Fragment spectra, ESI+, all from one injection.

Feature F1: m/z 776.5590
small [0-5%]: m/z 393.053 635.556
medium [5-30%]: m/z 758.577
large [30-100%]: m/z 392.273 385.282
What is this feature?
Tentative composition C45H79NO7P+. Likely class: Glycerophospholipids. A better scan would help confirm this. (p = 0.87). Elutes at 57.2 min.

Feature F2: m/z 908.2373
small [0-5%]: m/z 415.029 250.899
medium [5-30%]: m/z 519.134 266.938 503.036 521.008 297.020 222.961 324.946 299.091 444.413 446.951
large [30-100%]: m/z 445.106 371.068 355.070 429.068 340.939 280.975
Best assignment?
Reads as siloxane background ion. A better scan would help confirm this. (p = 0.93). Elutes at 57.2 min.

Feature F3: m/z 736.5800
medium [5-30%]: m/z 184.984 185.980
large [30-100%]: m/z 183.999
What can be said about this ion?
Tentative composition C40H83NO8P+. A better scan would help confirm this. Elutes at 57.2 min.

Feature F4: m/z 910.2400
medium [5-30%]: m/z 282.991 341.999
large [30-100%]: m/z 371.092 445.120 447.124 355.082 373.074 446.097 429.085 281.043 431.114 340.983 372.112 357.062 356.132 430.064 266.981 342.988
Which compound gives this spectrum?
Reads as siloxane background ion. A better scan would help confirm this. (p = 0.93). Elutes at 57.2 min.

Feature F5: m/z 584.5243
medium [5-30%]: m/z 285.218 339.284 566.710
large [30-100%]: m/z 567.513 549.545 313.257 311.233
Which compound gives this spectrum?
Tentative composition C35H70NO5+. Much of the strong signal is not assigned to this ion. Elutes at 57.3 min.

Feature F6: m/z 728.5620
small [0-5%]: m/z 587.609 365.326
medium [5-30%]: m/z 339.314 710.598 390.891 364.302 [C26H38N+]
large [30-100%]: m/z 390.265 [C23H36NO4+]
Best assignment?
Tentative composition C41H79NO7P+. A better scan would help confirm this. (p = 0.71). Elutes at 57.4 min.

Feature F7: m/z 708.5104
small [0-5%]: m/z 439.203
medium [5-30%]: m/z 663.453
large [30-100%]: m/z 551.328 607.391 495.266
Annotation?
Losses from the precursor: C2H7N to 663.453. Candidate ion formulas, none certain: C44H71NO4P+ (100% of fragment height). Elutes at 57.5 min.

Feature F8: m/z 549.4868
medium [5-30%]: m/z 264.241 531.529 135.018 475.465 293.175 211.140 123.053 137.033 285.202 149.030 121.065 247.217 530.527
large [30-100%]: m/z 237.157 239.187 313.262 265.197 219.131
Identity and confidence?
Ion formula C35H65O4+; adduct and structure open. A better scan would help confirm this. Elutes at 57.5 min.

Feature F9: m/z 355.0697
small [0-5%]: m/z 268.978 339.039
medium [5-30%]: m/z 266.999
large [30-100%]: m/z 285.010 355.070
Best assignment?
Reads as siloxane background ion. (p = 0.95). Elutes at 57.5 min.

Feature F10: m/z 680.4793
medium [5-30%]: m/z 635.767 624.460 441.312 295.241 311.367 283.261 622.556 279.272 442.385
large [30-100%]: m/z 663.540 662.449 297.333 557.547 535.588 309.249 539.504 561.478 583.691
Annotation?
Tentative composition C42H67NO4P+. Another ion of the same compound would help confirm this. Much of the strong signal is not assigned to this ion. Elutes at 57.5 min.

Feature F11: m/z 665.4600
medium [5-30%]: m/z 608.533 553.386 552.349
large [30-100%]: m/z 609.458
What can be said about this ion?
Tentative composition C42H64O4P+. What was isolated is the M+2 isotope of that ion. Elutes at 57.7 min.

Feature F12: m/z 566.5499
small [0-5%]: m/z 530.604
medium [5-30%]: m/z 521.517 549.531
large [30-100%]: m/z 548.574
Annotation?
Tentative composition C36H72NO3+. A better scan would help confirm this. Elutes at 57.8 min.

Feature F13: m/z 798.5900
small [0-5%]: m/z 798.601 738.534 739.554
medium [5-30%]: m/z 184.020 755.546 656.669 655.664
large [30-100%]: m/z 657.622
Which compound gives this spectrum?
Tentative composition C45H83NO8P+. What was isolated is the M+2 isotope of that ion. Elutes at 57.9 min.

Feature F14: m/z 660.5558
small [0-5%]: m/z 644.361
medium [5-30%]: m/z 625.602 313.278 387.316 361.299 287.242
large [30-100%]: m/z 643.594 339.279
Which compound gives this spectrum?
Tentative composition C41H74NO5+. Much of the strong signal is not assigned to this ion. Elutes at 57.9 min.

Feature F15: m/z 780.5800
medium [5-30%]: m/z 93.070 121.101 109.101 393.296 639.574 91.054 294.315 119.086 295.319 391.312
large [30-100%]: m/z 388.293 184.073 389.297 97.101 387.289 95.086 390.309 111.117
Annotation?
By mass alone: 121.101 C9H13+, 119.086 C9H11+, 111.117 C8H15+, 109.101 C8H13+, 97.101 C7H13+, 95.086 C7H11+, 93.070 C7H9+, 91.054 C7H7+. Often a marker: 91.054 (benzyl or tropylium); isomers are possible. Elutes at 57.9 min.

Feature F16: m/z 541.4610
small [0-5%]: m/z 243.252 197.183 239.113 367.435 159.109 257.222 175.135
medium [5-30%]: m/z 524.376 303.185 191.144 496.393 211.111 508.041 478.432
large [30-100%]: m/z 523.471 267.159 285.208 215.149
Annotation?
Ion formula C36H61O3+; adduct and structure open. A better scan would help confirm this. Much of the strong signal is not assigned to this ion. Elutes at 58.0 min.

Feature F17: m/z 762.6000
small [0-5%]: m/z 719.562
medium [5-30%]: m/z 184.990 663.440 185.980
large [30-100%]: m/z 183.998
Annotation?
Tentative composition C42H85NO8P+. Much of the strong signal is not assigned to this ion. Elutes at 58.0 min.

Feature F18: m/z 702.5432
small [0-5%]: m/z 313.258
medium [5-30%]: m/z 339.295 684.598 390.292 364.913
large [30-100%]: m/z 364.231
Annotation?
Ion formula C39H77NO7P+; adduct and structure open. Likely class: Glycerophospholipids. A better scan would help confirm this. (p = 0.97). Elutes at 58.1 min.

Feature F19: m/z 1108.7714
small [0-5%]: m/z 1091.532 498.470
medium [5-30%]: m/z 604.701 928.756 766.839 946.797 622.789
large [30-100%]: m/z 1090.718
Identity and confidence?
Tentative composition C58H110NO18+. A better scan would help confirm this. Much of the strong signal is not assigned to this ion. Elutes at 58.1 min.

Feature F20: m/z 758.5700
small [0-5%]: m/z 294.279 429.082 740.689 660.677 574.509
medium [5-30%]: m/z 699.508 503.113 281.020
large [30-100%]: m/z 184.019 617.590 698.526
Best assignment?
Tentative composition C42H81NO8P+. A better scan would help confirm this. Much of the strong signal is not assigned to this ion. Elutes at 58.1 min.

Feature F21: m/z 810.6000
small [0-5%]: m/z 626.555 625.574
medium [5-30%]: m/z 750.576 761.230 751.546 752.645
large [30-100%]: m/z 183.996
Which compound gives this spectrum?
Tentative composition C46H85NO8P+. Elutes at 58.2 min.

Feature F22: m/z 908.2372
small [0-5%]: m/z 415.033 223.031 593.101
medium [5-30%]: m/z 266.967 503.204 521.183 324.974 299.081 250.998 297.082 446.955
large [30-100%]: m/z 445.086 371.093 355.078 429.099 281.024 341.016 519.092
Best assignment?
Reads as siloxane background ion. A better scan would help confirm this. (p = 0.93). Elutes at 58.2 min.

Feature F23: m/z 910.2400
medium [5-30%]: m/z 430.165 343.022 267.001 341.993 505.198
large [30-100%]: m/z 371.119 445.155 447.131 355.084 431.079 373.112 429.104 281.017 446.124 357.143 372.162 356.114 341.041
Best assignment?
Reads as siloxane background ion. A better scan would help confirm this. (p = 0.93). Elutes at 58.2 min.

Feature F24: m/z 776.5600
small [0-5%]: m/z 635.685
medium [5-30%]: m/z 758.642 733.591 184.053 732.627
large [30-100%]: m/z 392.321 385.287 [C22H42O3P+]
Which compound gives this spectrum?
Tentative composition C45H79NO7P+. A better scan would help confirm this. (p = 0.76). Elutes at 58.2 min.

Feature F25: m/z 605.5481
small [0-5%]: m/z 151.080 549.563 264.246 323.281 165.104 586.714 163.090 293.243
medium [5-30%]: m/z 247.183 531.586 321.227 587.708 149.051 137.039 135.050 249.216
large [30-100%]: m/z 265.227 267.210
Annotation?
Tentative composition C39H73O4+. A better scan would help confirm this. Elutes at 58.3 min.

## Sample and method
Sample origin: Mus musculus
Acquired on: LTQ Orbitrap Velos
Time: 4 days
Treatment: mock infection (PBS)
Method: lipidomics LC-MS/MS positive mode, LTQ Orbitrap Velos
Material: lung
Study: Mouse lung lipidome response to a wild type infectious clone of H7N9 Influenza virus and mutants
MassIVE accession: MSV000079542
